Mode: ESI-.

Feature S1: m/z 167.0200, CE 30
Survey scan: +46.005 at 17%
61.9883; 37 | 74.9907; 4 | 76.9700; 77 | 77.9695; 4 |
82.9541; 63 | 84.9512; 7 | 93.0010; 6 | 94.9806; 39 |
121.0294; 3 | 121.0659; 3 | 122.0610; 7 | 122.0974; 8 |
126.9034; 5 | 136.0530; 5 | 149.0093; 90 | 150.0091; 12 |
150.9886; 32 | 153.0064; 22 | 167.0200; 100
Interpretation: Likely magnesium adduct ion: MgC3H10NO3Cl-. A better scan would help confirm this. Retention 10.8 min.

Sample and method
Sample origin: Homo sapiens
Instrument: Thermo Q Exactive Orbitrap
Material: blood serum
Clinical group: healthy control
Treatment: placebo
Sample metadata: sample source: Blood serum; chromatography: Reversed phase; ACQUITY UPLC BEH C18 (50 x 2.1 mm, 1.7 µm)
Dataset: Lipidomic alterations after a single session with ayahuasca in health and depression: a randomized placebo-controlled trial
